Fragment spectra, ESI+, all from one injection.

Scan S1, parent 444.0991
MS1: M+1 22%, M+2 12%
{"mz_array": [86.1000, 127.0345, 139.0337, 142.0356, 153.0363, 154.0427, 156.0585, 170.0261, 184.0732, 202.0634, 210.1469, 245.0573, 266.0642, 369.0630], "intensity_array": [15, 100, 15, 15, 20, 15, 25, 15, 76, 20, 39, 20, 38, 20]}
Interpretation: Formula: undetermined. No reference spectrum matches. Elutes at 380 s.

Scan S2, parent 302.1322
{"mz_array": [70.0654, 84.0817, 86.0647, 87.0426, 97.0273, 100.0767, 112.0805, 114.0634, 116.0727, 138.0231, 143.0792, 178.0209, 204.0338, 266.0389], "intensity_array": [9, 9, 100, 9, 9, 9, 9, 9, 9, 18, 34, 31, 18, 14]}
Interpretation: Low-mass fragments fit 116.0727 C5H10NO2+, 84.0817 C5H10N+, 70.0654 C4H8N+. Formula: undetermined. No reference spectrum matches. Elutes at 386 s.

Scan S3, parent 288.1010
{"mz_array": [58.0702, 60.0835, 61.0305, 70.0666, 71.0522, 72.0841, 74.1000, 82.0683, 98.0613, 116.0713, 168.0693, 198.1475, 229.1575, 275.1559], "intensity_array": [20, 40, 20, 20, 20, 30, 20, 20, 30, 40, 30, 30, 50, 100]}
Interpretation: Low-mass fragments fit 116.0713 C5H10NO2+, 70.0666 C4H8N+, 61.0305 C2H5O2+. Formula: undetermined. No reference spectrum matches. Elutes at 393 s.

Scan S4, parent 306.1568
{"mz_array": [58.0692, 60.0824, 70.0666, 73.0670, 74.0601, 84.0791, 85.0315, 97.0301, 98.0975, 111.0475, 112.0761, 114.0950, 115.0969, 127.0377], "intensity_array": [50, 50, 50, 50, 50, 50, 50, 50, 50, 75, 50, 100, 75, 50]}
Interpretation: Low-mass fragments fit 98.0975 C6H12N+, 74.0601 C3H8NO+, 73.0670 C4H9O+, 70.0666 C4H8N+, 60.0824 C3H10N+. Formula: undetermined. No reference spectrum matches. Elutes at 388 s.

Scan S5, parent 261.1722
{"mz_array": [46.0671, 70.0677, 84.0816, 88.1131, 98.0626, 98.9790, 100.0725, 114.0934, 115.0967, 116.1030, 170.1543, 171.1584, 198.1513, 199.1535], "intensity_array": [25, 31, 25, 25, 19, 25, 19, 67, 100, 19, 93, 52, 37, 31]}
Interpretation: Low-mass fragments fit 114.0934 C6H12NO+, 88.1131 C5H14N+, 84.0816 C5H10N+, 46.0671 C2H8N+. Formula: undetermined. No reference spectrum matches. Elutes at 389 s.

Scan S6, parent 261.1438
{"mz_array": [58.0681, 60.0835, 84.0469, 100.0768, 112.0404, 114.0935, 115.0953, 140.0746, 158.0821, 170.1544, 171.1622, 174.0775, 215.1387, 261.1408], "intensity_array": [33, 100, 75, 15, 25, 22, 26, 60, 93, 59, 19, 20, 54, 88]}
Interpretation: Low-mass fragments fit 112.0404 C5H6NO2+. Formula: undetermined. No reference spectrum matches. Elutes at 393 s.

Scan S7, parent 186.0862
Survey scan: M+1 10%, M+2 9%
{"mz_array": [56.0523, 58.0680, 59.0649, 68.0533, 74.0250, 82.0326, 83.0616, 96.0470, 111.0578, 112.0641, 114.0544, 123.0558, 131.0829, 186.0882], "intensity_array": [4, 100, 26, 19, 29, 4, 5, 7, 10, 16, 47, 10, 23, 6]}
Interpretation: Ion C7H12N3O3+, likely [M+H]+ of C7H11N3O3; structure open. Some main peaks are unassigned, so the spectrum may be mixed. Elutes at 376 s.

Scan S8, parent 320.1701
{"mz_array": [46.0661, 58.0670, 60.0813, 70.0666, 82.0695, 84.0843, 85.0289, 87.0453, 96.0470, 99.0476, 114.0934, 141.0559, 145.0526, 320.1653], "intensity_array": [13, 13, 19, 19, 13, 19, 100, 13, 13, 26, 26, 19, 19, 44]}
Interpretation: Low-mass fragments fit 114.0934 C6H12NO+, 87.0453 C4H7O2+, 70.0666 C4H8N+, 60.0813 C3H10N+, 58.0670 C3H8N+, 46.0661 C2H8N+. Formula: undetermined. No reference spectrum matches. Elutes at 383 s.

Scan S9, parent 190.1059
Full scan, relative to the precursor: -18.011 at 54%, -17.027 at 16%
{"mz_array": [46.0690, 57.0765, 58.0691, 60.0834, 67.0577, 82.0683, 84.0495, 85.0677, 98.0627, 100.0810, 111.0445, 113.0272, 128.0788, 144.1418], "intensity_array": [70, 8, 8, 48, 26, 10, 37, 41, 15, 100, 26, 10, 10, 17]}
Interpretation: Ion formula probably C8H16NO4+. Some main peaks are unassigned, so the spectrum may be mixed. Elutes at 378 s.

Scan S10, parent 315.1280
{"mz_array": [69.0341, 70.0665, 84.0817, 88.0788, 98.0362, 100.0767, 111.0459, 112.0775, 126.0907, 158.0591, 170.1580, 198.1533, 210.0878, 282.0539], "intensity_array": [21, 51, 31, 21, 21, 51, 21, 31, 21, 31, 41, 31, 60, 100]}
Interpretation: Low-mass fragments fit 84.0817 C5H10N+, 70.0665 C4H8N+. Formula: undetermined. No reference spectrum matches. Elutes at 381 s.

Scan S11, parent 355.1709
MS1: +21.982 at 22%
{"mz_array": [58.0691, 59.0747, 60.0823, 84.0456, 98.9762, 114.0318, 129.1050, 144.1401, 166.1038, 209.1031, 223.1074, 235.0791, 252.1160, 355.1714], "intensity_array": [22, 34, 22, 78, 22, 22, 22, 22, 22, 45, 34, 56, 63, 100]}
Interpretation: Low-mass fragments fit 84.0456 C4H6NO+, 60.0823 C3H10N+. Formula: undetermined. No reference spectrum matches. Elutes at 390 s.

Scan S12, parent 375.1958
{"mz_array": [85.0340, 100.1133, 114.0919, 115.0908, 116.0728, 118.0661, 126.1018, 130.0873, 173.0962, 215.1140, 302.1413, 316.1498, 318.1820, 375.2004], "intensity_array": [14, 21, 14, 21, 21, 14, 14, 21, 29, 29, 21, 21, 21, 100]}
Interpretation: Low-mass fragments fit 118.0661 C8H8N+, 116.0728 C5H10NO2+, 100.1133 C6H14N+. Formula: undetermined. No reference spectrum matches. Elutes at 383 s.

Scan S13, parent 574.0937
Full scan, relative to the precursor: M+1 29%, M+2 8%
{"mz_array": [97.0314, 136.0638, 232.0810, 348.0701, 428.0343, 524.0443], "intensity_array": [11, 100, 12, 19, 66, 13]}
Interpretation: Ion C16H26N5O14P2+, likely [M+H]+ of C16H25N5O14P2; structure open. Elutes at 376 s.
Ranked candidates for C16H25N5O14P2 [M+H]+: CC1OC(OP(=O)(O)OP(=O)(O)OCC2OC(n3cnc4c(N)ncnc43)C(O)C2O)C(O)C(O)C1O: 17% | CC(OP(=O)(OCC1OC(n2cnc3c(N)ncnc32)C(O)C1O)OP(=O)(O)O)C(O)C(O)C(O)C=O: 4% | other: 79%

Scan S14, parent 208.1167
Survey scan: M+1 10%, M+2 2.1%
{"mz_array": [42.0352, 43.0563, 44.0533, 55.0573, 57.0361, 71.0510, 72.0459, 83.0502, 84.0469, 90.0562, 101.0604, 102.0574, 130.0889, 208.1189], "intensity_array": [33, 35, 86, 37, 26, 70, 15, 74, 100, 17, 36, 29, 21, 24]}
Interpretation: Ion C8H18NO5+, likely [M+H]+ of C8H17NO5; structure open. Some main peaks are unassigned, so the spectrum may be mixed. Elutes at 379 s.

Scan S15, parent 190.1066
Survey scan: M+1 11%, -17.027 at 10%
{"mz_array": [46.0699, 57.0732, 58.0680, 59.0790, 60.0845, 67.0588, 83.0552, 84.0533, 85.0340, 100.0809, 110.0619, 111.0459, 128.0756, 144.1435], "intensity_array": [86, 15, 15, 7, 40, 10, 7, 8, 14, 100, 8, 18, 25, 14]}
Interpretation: Ion formula probably C8H16NO4+. Some main peaks are unassigned, so the spectrum may be mixed. Elutes at 381 s.

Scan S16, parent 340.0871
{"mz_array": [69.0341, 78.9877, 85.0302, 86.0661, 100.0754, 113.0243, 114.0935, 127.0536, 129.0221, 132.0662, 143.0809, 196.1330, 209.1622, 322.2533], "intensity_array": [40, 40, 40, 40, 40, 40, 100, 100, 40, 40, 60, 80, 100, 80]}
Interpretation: Low-mass fragments fit 132.0662 C5H10NO3+, 114.0935 C6H12NO+, 113.0243 C5H5O3+, 85.0302 C4H5O2+. Formula: undetermined. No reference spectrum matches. The spectrum may be mixed. Elutes at 389 s.

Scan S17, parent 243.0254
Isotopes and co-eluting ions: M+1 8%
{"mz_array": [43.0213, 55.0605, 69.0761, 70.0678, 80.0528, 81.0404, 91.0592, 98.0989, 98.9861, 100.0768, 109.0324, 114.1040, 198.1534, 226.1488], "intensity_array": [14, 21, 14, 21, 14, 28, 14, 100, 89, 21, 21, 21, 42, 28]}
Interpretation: Ion formula probably C6H12O8P+. Some main peaks are unassigned, so the spectrum may be mixed. Elutes at 384 s.

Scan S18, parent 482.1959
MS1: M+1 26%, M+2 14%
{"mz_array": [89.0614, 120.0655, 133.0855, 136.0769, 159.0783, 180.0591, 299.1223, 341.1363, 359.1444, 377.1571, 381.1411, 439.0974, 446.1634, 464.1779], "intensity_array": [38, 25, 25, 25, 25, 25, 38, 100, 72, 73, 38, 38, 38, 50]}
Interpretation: Low-mass fragments fit 120.0655 C4H10NO3+, 89.0614 C4H9O2+. Formula: undetermined. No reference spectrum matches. Elutes at 390 s.

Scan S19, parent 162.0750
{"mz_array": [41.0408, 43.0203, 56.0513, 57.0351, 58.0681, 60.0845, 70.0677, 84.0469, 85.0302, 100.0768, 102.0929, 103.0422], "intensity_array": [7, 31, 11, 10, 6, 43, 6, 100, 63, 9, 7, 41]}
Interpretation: Formula: undetermined. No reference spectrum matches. Elutes at 380 s.

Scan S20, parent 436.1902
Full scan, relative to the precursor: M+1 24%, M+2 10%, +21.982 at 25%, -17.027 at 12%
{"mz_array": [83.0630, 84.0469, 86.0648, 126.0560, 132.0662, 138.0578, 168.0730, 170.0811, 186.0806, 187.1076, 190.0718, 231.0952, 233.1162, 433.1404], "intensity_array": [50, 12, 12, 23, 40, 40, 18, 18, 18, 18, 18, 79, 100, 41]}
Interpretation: Neutral losses: C8H13NO5 to 233.1162. Low-mass fragments fit 132.0662 C5H10NO3+. Formula: undetermined. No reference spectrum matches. Elutes at 385 s.

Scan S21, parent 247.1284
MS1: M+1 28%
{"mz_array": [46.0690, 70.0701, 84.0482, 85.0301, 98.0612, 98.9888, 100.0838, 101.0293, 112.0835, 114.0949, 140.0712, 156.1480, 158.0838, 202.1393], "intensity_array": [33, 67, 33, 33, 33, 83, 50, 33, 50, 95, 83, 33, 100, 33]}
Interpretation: Low-mass fragments fit 85.0301 C4H5O2+. Formula: undetermined. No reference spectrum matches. Elutes at 391 s.

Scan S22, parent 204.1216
{"mz_array": [44.0523, 46.0671, 58.0670, 60.0464, 69.0714, 70.0360, 72.0829, 74.1000, 84.0044, 85.0314, 86.0595, 95.0141, 113.0272, 204.1201], "intensity_array": [9, 9, 100, 9, 9, 9, 48, 19, 9, 24, 9, 9, 19, 24], "annotation": ["", "C2H8N+", "C3H8N+", "C2H6NO+", "C5H9+", "", "C4H10N+", "", "", "", "C4H8NO+", "C5H3O2+", "", ""]}
Interpretation: Ion formula probably C9H18NO4+. Elutes at 375 s.

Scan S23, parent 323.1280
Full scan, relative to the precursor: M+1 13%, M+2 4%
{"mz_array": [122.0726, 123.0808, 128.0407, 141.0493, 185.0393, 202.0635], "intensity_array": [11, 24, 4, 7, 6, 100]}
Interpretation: Formula: undetermined. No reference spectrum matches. Elutes at 387 s.

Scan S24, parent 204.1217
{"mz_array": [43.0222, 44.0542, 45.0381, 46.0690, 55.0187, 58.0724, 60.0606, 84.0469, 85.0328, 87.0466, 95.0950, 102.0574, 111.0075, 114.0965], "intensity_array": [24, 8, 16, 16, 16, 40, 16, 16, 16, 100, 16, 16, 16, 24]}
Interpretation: Ion formula probably C9H18NO4+. Some main peaks are unassigned, so the spectrum may be mixed. Elutes at 385 s.

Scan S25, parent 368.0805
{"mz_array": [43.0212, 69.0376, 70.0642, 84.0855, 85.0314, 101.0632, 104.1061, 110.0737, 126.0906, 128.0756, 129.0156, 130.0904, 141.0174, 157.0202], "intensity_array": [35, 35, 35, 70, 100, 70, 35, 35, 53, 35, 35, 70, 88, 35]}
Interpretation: Low-mass fragments fit 70.0642 C4H8N+. Formula: undetermined. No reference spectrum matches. Elutes at 390 s.

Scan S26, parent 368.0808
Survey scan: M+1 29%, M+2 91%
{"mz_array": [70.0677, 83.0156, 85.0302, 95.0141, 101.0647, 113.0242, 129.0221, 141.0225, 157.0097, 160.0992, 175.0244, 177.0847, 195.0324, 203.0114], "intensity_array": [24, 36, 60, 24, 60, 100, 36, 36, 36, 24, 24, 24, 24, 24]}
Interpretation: Low-mass fragments fit 113.0242 C5H5O3+, 95.0141 C5H3O2+, 85.0302 C4H5O2+. Formula: undetermined. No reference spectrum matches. Elutes at 378 s.

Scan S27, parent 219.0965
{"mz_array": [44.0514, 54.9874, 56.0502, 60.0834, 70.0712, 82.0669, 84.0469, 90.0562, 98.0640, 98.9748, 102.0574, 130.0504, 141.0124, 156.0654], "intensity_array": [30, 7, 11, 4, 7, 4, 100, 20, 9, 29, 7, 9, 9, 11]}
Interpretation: [M+H]+ of C8H14N2O5, probably CC(NC(=O)CCC(N)C(=O)O)C(=O)O. Some main peaks are unassigned, so the spectrum may be mixed. Elutes at 390 s.

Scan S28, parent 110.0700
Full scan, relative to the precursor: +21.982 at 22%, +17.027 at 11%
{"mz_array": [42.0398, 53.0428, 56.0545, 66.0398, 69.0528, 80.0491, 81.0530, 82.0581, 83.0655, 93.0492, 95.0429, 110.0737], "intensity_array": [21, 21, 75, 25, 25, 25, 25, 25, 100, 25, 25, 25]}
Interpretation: Ion formula probably C5H8N3+. May be an in-source fragment. Some main peaks are unassigned, so the spectrum may be mixed. Elutes at 379 s.

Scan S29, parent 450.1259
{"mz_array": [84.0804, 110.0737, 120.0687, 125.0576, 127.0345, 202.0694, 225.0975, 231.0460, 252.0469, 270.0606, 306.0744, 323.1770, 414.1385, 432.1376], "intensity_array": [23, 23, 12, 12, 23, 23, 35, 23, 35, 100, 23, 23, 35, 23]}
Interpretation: Low-mass fragments fit 84.0804 C5H10N+. Formula: undetermined. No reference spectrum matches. Elutes at 386 s.

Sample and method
Species: Haliotis discus hannai
Acquired on: ABI Sciex 5600 TripleTOF
Acclimation: 30 °C for 62 days
Material: hepatopancreas
Treatment: 31 °C acute heat for 3 hours
Method: positive ion mode, HILIC
Run details: heat exposure: group H exposure to 31°C for 3hours; chromatography: HILIC; Acquity UPLC BEH Amide (100 x 2.1mm, 1.7µm)
Study: Metabolomics Adaptation of Juvenile Pacific Abalone Haliotis discus hannai to Heat Stress
